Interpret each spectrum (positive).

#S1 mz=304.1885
**+++ > 30 %** 86.0972 [C5H12N+],159.1130 [C7H15N2O2+],187.1092 [C8H15N2O3+],302.2083,304.1863 [C13H26N3O5+ precursor]
**++ 10–30 %** 116.0654,130.0871 [C6H12NO2+],136.0786,145.0972 [C6H13N2O2+],150.0610,169.0580,173.0948 [C7H13N2O3+],186.1693,213.1623 [C11H21N2O2+ (loss of C2H5NO3)]
Interpretation: C13H26N3O5+; most likely C13H25N3O5 as [M+H]+. No structure assigned. A better scan would help confirm this. (p = 0.76). It comes off at 116 s.

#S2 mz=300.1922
**+++ > 30 %** 136.0618 [C4H10NO4+],187.1092 [C8H15N2O3+],300.1924 [C14H26N3O4+ precursor]
**++ 10–30 %** 86.0971 [C5H12N+],102.0923 [C5H12NO+],116.0699 [C5H10NO2+],120.0840,129.0655 [C5H9N2O2+],137.0664,143.1193 [C7H15N2O+],188.1111,189.1233 [C8H17N2O3+],213.1615 [C11H21N2O2+ (loss of C3H5NO2)],229.1545 [C11H21N2O3+ (loss of C3H5NO)]
Interpretation: C14H26N3O4+; most likely C14H25N3O4 as [M+H]+. No structure assigned. (p = 0.77). It comes off at 118 s.
Candidates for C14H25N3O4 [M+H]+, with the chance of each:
  Ile-Ala-Pro, CCC(C)C(N)C(=O)NC(C)C(=O)N1CCCC1C(=O)O: 0.21
  Ile-Pro-Ala, CCC(C)C(N)C(=O)N1CCCC1C(=O)NC(C)C(=O)O: 0.07
  Leu-Pro-Ala, CC(C)CC(N)C(=O)N1CCCC1C(=O)NC(C)C(=O)O: 0.06
  other: 0.66

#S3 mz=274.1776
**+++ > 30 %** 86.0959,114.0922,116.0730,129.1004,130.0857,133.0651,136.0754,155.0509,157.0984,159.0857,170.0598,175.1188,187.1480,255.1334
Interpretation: Small ions: 116.0730 C5H10NO2+, 86.0959 C5H12N+. Ranked ion formulas (unconfirmed): C17H24NO2+ 0.18. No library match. It comes off at 118 s.

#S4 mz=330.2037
**+++ > 30 %** 116.0697 [C5H10NO2+],217.1204 [C9H17N2O4+],330.2033 [C15H28N3O5+ precursor]
**++ 10–30 %** 86.0948,183.1503 [C10H19N2O+],185.1680 [C10H21N2O+],186.1227 [C8H16N3O2+],201.0900,203.1420,211.1443 [C11H19N2O2+],213.1587 [C11H21N2O2+],214.1213,215.1028 [C9H15N2O4+],328.1388
Interpretation: Ion formula probably C15H28N3O5+. (p = 0.58). It comes off at 118 s.
Candidates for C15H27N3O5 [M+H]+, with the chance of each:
  Ile-Pro-Thr, CCC(C)C(N)C(=O)N1CCCC1C(=O)NC(C(=O)O)C(C)O: 0.21
  Leu-Pro-Thr, CC(C)CC(N)C(=O)N1CCCC1C(=O)NC(C(=O)O)C(C)O: 0.10
  Ile-Thr-Pro, CCC(C)C(N)C(=O)NC(C(=O)N1CCCC1C(=O)O)C(C)O: 0.05
  other: 0.64

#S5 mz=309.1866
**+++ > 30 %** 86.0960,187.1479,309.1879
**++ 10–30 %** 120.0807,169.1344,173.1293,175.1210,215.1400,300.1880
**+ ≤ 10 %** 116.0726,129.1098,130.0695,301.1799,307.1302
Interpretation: Small ions: 116.0726 C5H10NO2+, 86.0960 C5H12N+. Formula: undetermined. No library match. It comes off at 118 s.

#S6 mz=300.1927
**+++ > 30 %** 86.0957 [C5H12N+],116.0701 [C5H10NO2+],136.0629 [C4H10NO4+],187.1075 [C8H15N2O3+],229.1563 [C11H21N2O3+ (loss of C3H5NO)],300.1917 [C14H26N3O4+ precursor]
**++ 10–30 %** 84.0802 [C5H10N+],129.1022 [C6H13N2O+],130.0884 [C6H12NO2+],137.0647,141.1019 [C7H13N2O+],169.0960 [C8H13N2O2+],213.1645,230.1603
Interpretation: C14H26N3O4+; most likely C14H25N3O4 as [M+H]+. No structure assigned. (p = 0.77). It comes off at 119 s.
Candidates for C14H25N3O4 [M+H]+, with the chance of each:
  Ile-Pro-Ala, CCC(C)C(N)C(=O)N1CCCC1C(=O)NC(C)C(=O)O: 0.21
  Leu-Ala-Pro, CC(C)CC(N)C(=O)NC(C)C(=O)N1CCCC1C(=O)O: 0.06
  Leu-Pro-Ala, CC(C)CC(N)C(=O)N1CCCC1C(=O)NC(C)C(=O)O: 0.03
  other: 0.70

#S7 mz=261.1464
**+++ > 30 %** 86.0954 [C5H12N+],132.1023 [C6H14NO2+],144.0823 [C10H10N+],159.0921 [C10H11N2+],198.1135 [C10H16NO3+ (loss of CH5NO2)],261.1446 [C11H21N2O5+ precursor]
**++ 10–30 %** 84.0427,84.0793 [C5H10N+],110.0713,120.0783,136.0757 [C8H10NO+],147.1140 [C6H15N2O2+],198.0933,244.1206 [C11H18NO5+ (loss of NH3)]
Interpretation: Tentatively gamma-Glutamylleucine, CC(C)CC(NC(=O)CCC(N)C(=O)O)C(=O)O or a related isomer (C11H20N2O5, [M+H]+). Class: Carboxylic acids and derivatives. (p = 0.57). It comes off at 119 s.
Candidates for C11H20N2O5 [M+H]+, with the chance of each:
  gamma-Glu-Ile, CCC(C)C(NC(=O)CCC(N)C(=O)O)C(=O)O: 0.30
  gamma-Glutamylleucine, CC(C)CC(NC(=O)CCC(N)C(=O)O)C(=O)O: 0.18
  2-[[(4S)-4-amino-4-carboxybutanoyl]amino]hexanoic acid, CCCCC(NC(=O)CCC(N)C(=O)O)C(=O)O: 0.04
  other: 0.48

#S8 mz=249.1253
**+++ > 30 %** 144.0813 [C10H10N+],232.0978 [C13H14NO3+ (loss of NH3)],249.1277
**++ 10–30 %** 86.0952 [C5H12N+],147.1103,156.0767,168.0794,172.0770 [C11H10NO+ (loss of C2H7NO2)],175.1225 [C11H15N2+ (loss of C2H2O3)],185.0750,202.1040,214.0867 [C13H12NO2+ (loss of H2O + NH3)],231.0793,231.1142 [C13H15N2O2+ (loss of H2O)]
Interpretation: Ion formula probably C13H17N2O3+. (p = 0.57). It comes off at 119 s.

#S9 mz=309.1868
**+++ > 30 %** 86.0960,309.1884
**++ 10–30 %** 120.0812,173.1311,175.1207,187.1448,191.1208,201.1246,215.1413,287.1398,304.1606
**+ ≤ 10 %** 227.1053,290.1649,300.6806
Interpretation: Small ions: 86.0960 C5H12N+. Formula: undetermined. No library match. It comes off at 120 s.

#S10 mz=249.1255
**+++ > 30 %** 86.0961 [C5H12N+],144.0816 [C10H10N+],158.0969 [C11H12N+ (loss of C2H5NO3)],168.0833 [C12H10N+ (loss of CH7NO3)],172.0768 [C11H10NO+ (loss of C2H7NO2)],214.0903,231.1180,232.0994 [C13H14NO3+ (loss of NH3)],249.1264 [C13H17N2O3+ precursor]
**++ 10–30 %** 130.0651 [C9H8N+],157.0874 [C8H13O3+ (loss of C5H4N2)],185.0720 [C11H9N2O+ (loss of C2H8O2)],231.0742,233.1021
Interpretation: Ion formula probably C13H17N2O3+. The call may need more than this one scan. (p = 0.58). It comes off at 120 s.

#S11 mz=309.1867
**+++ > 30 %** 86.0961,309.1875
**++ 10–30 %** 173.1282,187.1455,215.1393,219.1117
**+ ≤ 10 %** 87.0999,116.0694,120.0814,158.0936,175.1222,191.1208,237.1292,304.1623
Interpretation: Small ions: 116.0694 C5H10NO2+, 86.0961 C5H12N+. Formula: undetermined. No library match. It comes off at 121 s.

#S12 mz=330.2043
**+++ > 30 %** 217.1214,229.1568 [C11H21N2O3+],330.2042 [C15H28N3O5+ precursor]
**++ 10–30 %** 86.0956 [C5H12N+],116.0715 [C5H10NO2+],132.1034 [C6H14NO2+],201.0845,215.1070 [C14H15O2+],218.1244
**+ ≤ 10 %** 158.0631,171.1142 [C8H15N2O2+],187.1109,214.1174 [C9H16N3O3+],230.1583
Interpretation: C15H28N3O5+; most likely C15H27N3O5 as [M+H]+. No structure assigned. A better scan would help confirm this. (p = 0.75). It comes off at 121 s.
Candidates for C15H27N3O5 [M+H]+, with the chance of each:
  Thr-Ile-Pro, CCC(C)C(NC(=O)C(N)C(C)O)C(=O)N1CCCC1C(=O)O: 0.11
  Thr-Leu-Pro, CC(C)CC(NC(=O)C(N)C(C)O)C(=O)N1CCCC1C(=O)O: 0.11
  Ile-Thr-Pro, CCC(C)C(N)C(=O)NC(C(=O)N1CCCC1C(=O)O)C(C)O: 0.08
  Leu-Thr-Pro, CC(C)CC(N)C(=O)NC(C(=O)N1CCCC1C(=O)O)C(C)O: 0.06
  other: 0.64

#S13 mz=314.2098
**+++ > 30 %** 215.1414 [C10H19N2O3+ (loss of C5H9NO)],314.2099 [C15H28N3O4+ precursor]
**++ 10–30 %** 110.0707 [C5H8N3+],116.0711 [C5H10NO2+],185.0976 [C13H13O+],229.1553 [C11H21N2O3+ (loss of C4H7NO)],312.1907,312.6738
**+ ≤ 10 %** 86.0966 [C5H12N+],129.1008,136.0789,156.0781 [C6H10N3O2+],171.1115,268.2017 [C14H26N3O2+ (loss of CH2O2)]
Interpretation: Ion formula probably C15H28N3O4+. A better scan would help confirm this. (p = 0.75). It comes off at 121 s.

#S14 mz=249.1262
**+++ > 30 %** 86.0947,144.0816 [C10H10N+],158.0982,214.0892 [C10H16NO2S+ (loss of H2O + NH3)],231.1161 [C10H19N2O2S+ (loss of H2O)],232.1003 [C10H18NO3S+ (loss of NH3)],249.1262 [C10H21N2O3S+ precursor]
**++ 10–30 %** 110.0729,136.0762 [C8H10NO+],168.0815,172.0771,175.1191,196.0775,199.1812
Interpretation: Ion formula probably C10H21N2O3S+. The call may need more than this one scan. (p = 0.59). It comes off at 121 s.
Candidates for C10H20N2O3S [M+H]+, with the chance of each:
  met-val, CSCCC(N)C(=O)NC(C(=O)O)C(C)C: 0.24
  other: 0.76

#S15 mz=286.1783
**+++ > 30 %** 86.0968 [C5H12N+],127.0869 [C6H11N2O+],155.0842 [C7H11N2O2+],170.0789,171.1145 [C8H15N2O2+],229.1558 [C11H21N2O3+ (loss of C2H3NO)],286.1772 [C13H24N3O4+ precursor]
**++ 10–30 %** 116.0717 [C5H10NO2+],141.0678 [C6H9N2O2+],142.0881 [C7H12NO2+],143.1214,157.1305,222.1157 [C12H16NO3+ (loss of CH8N2O)],251.1525
Interpretation: C13H24N3O4+; most likely C13H23N3O4 as [M+H]+. No structure assigned. A better scan would help confirm this. (p = 0.91). It comes off at 121 s.

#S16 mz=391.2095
**+++ > 30 %** 230.1407 [C11H20NO4+],355.1855 [C17H27N2O6+ (loss of 2 H2O)],373.2003 [C17H29N2O7+ (loss of H2O)],391.2102 [C17H31N2O8+ precursor]
**++ 10–30 %** 132.1025 [C6H14NO2+],229.1586,307.1689 [C16H23N2O4+ (loss of CH8O4)],309.1871,356.1957,357.2057,363.1939,372.2045,381.2112,389.2056
Interpretation: C17H31N2O8+; most likely C17H30N2O8 as [M+H]+. No structure assigned. Class: Carboxylic acids and derivatives. A better scan would help confirm this. (p = 0.90). It comes off at 121 s.

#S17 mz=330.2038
**+++ > 30 %** 217.1189 [C9H17N2O4+],330.2045 [C15H28N3O5+ precursor]
**++ 10–30 %** 86.0968 [C5H12N+],116.0715 [C5H10NO2+],229.1558 [C11H21N2O3+]
**+ ≤ 10 %** 132.1002,171.1095,187.1100 [C8H15N2O3+],201.0878 [C8H13N2O4+],214.1198 [C9H16N3O3+],215.1036 [C9H15N2O4+],215.1392 [C10H19N2O3+],312.1970 [C15H26N3O4+ (loss of H2O)],328.1305
Interpretation: Ion formula probably C15H28N3O5+. A better scan would help confirm this. (p = 0.83). It comes off at 122 s.
Candidates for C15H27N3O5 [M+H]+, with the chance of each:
  Thr-Ile-Pro, CCC(C)C(NC(=O)C(N)C(C)O)C(=O)N1CCCC1C(=O)O: 0.10
  Thr-Leu-Pro, CC(C)CC(NC(=O)C(N)C(C)O)C(=O)N1CCCC1C(=O)O: 0.09
  Ile-Thr-Pro, CCC(C)C(N)C(=O)NC(C(=O)N1CCCC1C(=O)O)C(C)O: 0.08
  Leu-Thr-Pro, CC(C)CC(N)C(=O)NC(C(=O)N1CCCC1C(=O)O)C(C)O: 0.06
  other: 0.67

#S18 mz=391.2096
**+++ > 30 %** 116.0712 [C5H10NO2+],230.1403 [C11H20NO4+],307.1674 [C16H23N2O4+ (loss of CH8O4)],355.1892 [C17H27N2O6+ (loss of 2 H2O)],372.2007,373.2020 [C17H29N2O7+ (loss of H2O)],389.2089,391.2095 [C17H31N2O8+ precursor]
**++ 10–30 %** 86.0961 [C5H12N+],212.1288 [C11H18NO3+],309.1805 [C16H25N2O4+ (loss of CH6O4)],348.1920,357.2044,375.2148
Interpretation: C17H31N2O8+; most likely C17H30N2O8 as [M+H]+. No structure assigned. Class: Carboxylic acids and derivatives. A better scan would help confirm this. (p = 0.90). It comes off at 122 s.

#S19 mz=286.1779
**+++ > 30 %** 171.1123 [C8H15N2O2+],286.1775 [C13H24N3O4+ precursor]
**++ 10–30 %** 86.0951 [C5H12N+],116.0703 [C5H10NO2+],127.0897,130.0862 [C6H12NO2+],136.0762 [C8H10NO+],141.0636,147.1111,154.0517 [C7H8NO3+],155.0818 [C7H11N2O2+],170.0838 [C8H12NO3+],229.1535 [C11H21N2O3+ (loss of C2H3NO)],278.1871
Interpretation: C13H24N3O4+; most likely C13H23N3O4 as [M+H]+. No structure assigned. A better scan would help confirm this. (p = 0.91). It comes off at 122 s.

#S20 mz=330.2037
**+++ > 30 %** 229.1565 [C11H21N2O3+],330.2043 [C15H28N3O5+ precursor]
**++ 10–30 %** 86.0943,116.0707 [C5H10NO2+],171.1138 [C8H15N2O2+],199.1065 [C9H15N2O3+],217.1205 [C9H17N2O4+],328.0336
**+ ≤ 10 %** 201.1232 [C9H17N2O3+],211.1466 [C11H19N2O2+],215.1045 [C9H15N2O4+],215.1401 [C10H19N2O3+],230.1564,328.2281
Interpretation: Ion formula probably C15H28N3O5+. A better scan would help confirm this. (p = 0.81). It comes off at 123 s.
Candidates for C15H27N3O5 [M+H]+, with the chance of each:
  Thr-Ile-Pro, CCC(C)C(NC(=O)C(N)C(C)O)C(=O)N1CCCC1C(=O)O: 0.06
  Thr-Leu-Pro, CC(C)CC(NC(=O)C(N)C(C)O)C(=O)N1CCCC1C(=O)O: 0.06
  Ile-Thr-Pro, CCC(C)C(N)C(=O)NC(C(=O)N1CCCC1C(=O)O)C(C)O: 0.05
  other: 0.83

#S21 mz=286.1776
**+++ > 30 %** 86.0962 [C5H12N+],116.0698 [C5H10NO2+],155.0830 [C7H11N2O2+],171.1127 [C8H15N2O2+],286.1747 [C13H24N3O4+ precursor]
**++ 10–30 %** 120.0814 [C8H10N+],129.1038 [C6H13N2O+],141.0653 [C6H9N2O2+],142.0905,147.1125 [C6H15N2O2+],169.0634 [C7H9N2O3+],170.0803 [C8H12NO3+],185.0885,193.1169
Interpretation: C13H24N3O4+; most likely C13H23N3O4 as [M+H]+. No structure assigned. (p = 0.79). It comes off at 123 s.
Candidates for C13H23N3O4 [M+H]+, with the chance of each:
  CC(C)CC(N)C(=O)NCC(=O)N1CCCC1C(=O)O: 0.38
  Ile-Gly-Pro, CCC(C)C(N)C(=O)NCC(=O)N1CCCC1C(=O)O: 0.08
  Gly-Ile-Pro, CCC(C)C(NC(=O)CN)C(=O)N1CCCC1C(=O)O: 0.07
  Gly-Leu-Pro, CC(C)CC(NC(=O)CN)C(=O)N1CCCC1C(=O)O: 0.04
  other: 0.43

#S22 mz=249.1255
**+++ > 30 %** 86.0957 [C5H12N+],110.0700,158.0984 [C11H12N+ (loss of C2H5NO3)],175.1173,231.1150 [C13H15N2O2+ (loss of H2O)],232.0979 [C13H14NO3+ (loss of NH3)]
**++ 10–30 %** 120.0792,136.0746 [C8H10NO+],168.0825 [C12H10N+ (loss of CH7NO3)],172.0766 [C11H10NO+ (loss of C2H7NO2)],199.1770,227.1740,233.1324,240.1235
Interpretation: Composition C13H17N2O3+; not identified further. A better scan would help confirm this. (p = 0.92). It comes off at 123 s.
Candidates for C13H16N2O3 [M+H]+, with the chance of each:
  2-amino-3-[2-(2-hydroxyethyl)-1H-indol-3-yl]propanoic acid, NC(Cc1c(CCO)[nH]c2ccccc12)C(=O)O: 0.16
  other: 0.84

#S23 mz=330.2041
**+++ > 30 %** 229.1543 [C11H21N2O3+],330.2043 [C15H28N3O5+ precursor]
**++ 10–30 %** 86.0954 [C5H12N+],116.0700 [C5H10NO2+],171.1143 [C8H15N2O2+],199.1085 [C9H15N2O3+],217.1208,230.1619,328.0368
**+ ≤ 10 %** 120.0796,199.1840,215.1434,281.9972,328.2252
Interpretation: Ion formula probably C15H28N3O5+. (p = 0.58). It comes off at 124 s.
Candidates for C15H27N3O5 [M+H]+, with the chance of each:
  Thr-Pro-Ile, CCC(C)C(NC(=O)C1CCCN1C(=O)C(N)C(C)O)C(=O)O: 0.33
  Ile-Pro-Thr, CCC(C)C(N)C(=O)N1CCCC1C(=O)NC(C(=O)O)C(C)O: 0.05
  Thr-Pro-Leu, CC(C)CC(NC(=O)C1CCCN1C(=O)C(N)C(C)O)C(=O)O: 0.05
  Ile-Thr-Pro, CCC(C)C(N)C(=O)NC(C(=O)N1CCCC1C(=O)O)C(C)O: 0.04
  other: 0.53

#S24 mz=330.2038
**+++ > 30 %** 86.0962 [C5H12N+],116.0695 [C5H10NO2+],229.1549 [C11H21N2O3+],330.2033 [C15H28N3O5+ precursor]
**++ 10–30 %** 120.0642 [C4H10NO3+],129.1038 [C6H13N2O+],199.1073 [C9H15N2O3+],215.1039 [C9H15N2O4+],215.1461,217.1188 [C9H17N2O4+],281.9990,328.0354,328.1876,328.2201
Interpretation: C15H28N3O5+; most likely C15H27N3O5 as [M+H]+. No structure assigned. Class: Carboxylic acids and derivatives. A better scan would help confirm this. (p = 0.93). It comes off at 125 s.
Candidates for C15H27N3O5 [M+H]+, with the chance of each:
  Thr-Leu-Pro, CC(C)CC(NC(=O)C(N)C(C)O)C(=O)N1CCCC1C(=O)O: 0.07
  Thr-Ile-Pro, CCC(C)C(NC(=O)C(N)C(C)O)C(=O)N1CCCC1C(=O)O: 0.05
  other: 0.88

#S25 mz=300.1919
**+++ > 30 %** 86.0962 [C5H12N+],141.1028 [C7H13N2O+],169.0953,229.1568 [C11H21N2O3+ (loss of C3H5NO)],300.1947 [C14H26N3O4+ precursor]
**++ 10–30 %** 84.0793 [C5H10N+],116.0697 [C5H10NO2+],130.0897,136.0748 [C8H10NO+],143.1244,199.1757,215.1405 [C10H19N2O3+ (loss of C4H7NO)],230.1610,298.6900
Interpretation: C14H26N3O4+; most likely C14H25N3O4 as [M+H]+. No structure assigned. A better scan would help confirm this. (p = 0.91). It comes off at 125 s.
Candidates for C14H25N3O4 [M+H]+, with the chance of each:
  Ala-Ile-Pro, CCC(C)C(NC(=O)C(C)N)C(=O)N1CCCC1C(=O)O: 0.07
  Ala-Leu-Pro, CC(C)CC(NC(=O)C(C)N)C(=O)N1CCCC1C(=O)O: 0.05
  Leu-Ala-Pro, CC(C)CC(N)C(=O)NC(C)C(=O)N1CCCC1C(=O)O: 0.04
  other: 0.84

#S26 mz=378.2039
**+++ > 30 %** 136.0769 [C8H10NO+],263.1413 [C14H19N2O3+],279.1358 [C14H19N2O4+ (loss of C5H9NO)],378.2050
**++ 10–30 %** 116.0707 [C5H10NO2+]
**+ ≤ 10 %** 86.0972 [C5H12N+],119.0495 [C8H7O+],186.1288 [C13H16N+],217.1345 [C13H17N2O+],218.1219,246.1123,264.1435,280.1377,361.1764 [C19H25N2O5+ (loss of NH3)]
Interpretation: Tentatively Val-Tyr-Pro, CC(C)C(N)C(=O)NC(Cc1ccc(O)cc1)C(=O)N1CCCC1C(=O)O or a related isomer (C19H27N3O5, [M+H]+). Class: Carboxylic acids and derivatives. (p = 0.52). It comes off at 126 s.
Candidates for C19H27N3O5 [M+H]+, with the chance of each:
  Val-Tyr-Pro, CC(C)C(N)C(=O)NC(Cc1ccc(O)cc1)C(=O)N1CCCC1C(=O)O: 0.13
  NCCCCC(=O)NC(Cc1ccc(O)cc1)C(=O)N1CCCC1C(=O)O (in silico): 0.11
  Tyr-Val-Pro, CC(C)C(NC(=O)C(N)Cc1ccc(O)cc1)C(=O)N1CCCC1C(=O)O: 0.07
  other: 0.69

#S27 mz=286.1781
**+++ > 30 %** 86.0955 [C5H12N+],116.0720 [C5H10NO2+],143.1195 [C7H15N2O+],155.0831 [C7H11N2O2+],286.1762 [C13H24N3O4+ precursor]
**++ 10–30 %** 110.0720 [C5H8N3+],127.0901,129.0994,147.1157 [C11H15+],157.0638,169.0645,173.1017,197.1301 [C10H17N2O2+ (loss of C3H7NO2)],268.1686 [C13H22N3O3+ (loss of H2O)]
Interpretation: Ion formula probably C13H24N3O4+. (p = 0.58). It comes off at 126 s.
Candidates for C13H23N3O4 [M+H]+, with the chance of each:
  CC(C)CC(N)C(=O)NCC(=O)N1CCCC1C(=O)O: 0.21
  Gly-Leu-Pro, CC(C)CC(NC(=O)CN)C(=O)N1CCCC1C(=O)O: 0.10
  Ile-Gly-Pro, CCC(C)C(N)C(=O)NCC(=O)N1CCCC1C(=O)O: 0.10
  Gly-Ile-Pro, CCC(C)C(NC(=O)CN)C(=O)N1CCCC1C(=O)O: 0.06
  Val-Ala-Pro, CC(NC(=O)C(N)C(C)C)C(=O)N1CCCC1C(=O)O: 0.03
  other: 0.50

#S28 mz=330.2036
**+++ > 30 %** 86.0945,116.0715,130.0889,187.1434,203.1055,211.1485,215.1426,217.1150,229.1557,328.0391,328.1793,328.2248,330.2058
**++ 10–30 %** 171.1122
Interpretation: Ion formula probably C15H28N3O5+. A better scan would help confirm this. It comes off at 127 s.

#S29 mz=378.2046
**+++ > 30 %** 136.0772 [C8H10NO+],263.1415 [C14H19N2O3+],279.1371 [C14H19N2O4+ (loss of C5H9NO)],378.2051 [C19H28N3O5+ precursor]
**++ 10–30 %** 116.0709 [C5H10NO2+],264.1436
**+ ≤ 10 %** 86.0952 [C5H12N+],137.0801,217.1378,218.1213,235.1462 [C13H19N2O2+],246.1142 [C14H16NO3+],280.1389,361.1773 [C19H25N2O5+ (loss of NH3)]
Interpretation: Tentatively Val-Tyr-Pro, CC(C)C(N)C(=O)NC(Cc1ccc(O)cc1)C(=O)N1CCCC1C(=O)O or a related isomer (C19H27N3O5, [M+H]+). Class: Carboxylic acids and derivatives. (p = 0.52). It comes off at 127 s.
Candidates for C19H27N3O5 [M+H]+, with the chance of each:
  Val-Tyr-Pro, CC(C)C(N)C(=O)NC(Cc1ccc(O)cc1)C(=O)N1CCCC1C(=O)O: 0.13
  NCCCCC(=O)NC(Cc1ccc(O)cc1)C(=O)N1CCCC1C(=O)O (in silico): 0.11
  Tyr-Val-Pro, CC(C)C(NC(=O)C(N)Cc1ccc(O)cc1)C(=O)N1CCCC1C(=O)O: 0.07
  other: 0.69

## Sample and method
Organism: Mus musculus
MS platform: maXis
Preparation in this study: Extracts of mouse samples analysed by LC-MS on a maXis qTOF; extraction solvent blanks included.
Genotype: Rag1 knockout
Model: MUP-uPA
Data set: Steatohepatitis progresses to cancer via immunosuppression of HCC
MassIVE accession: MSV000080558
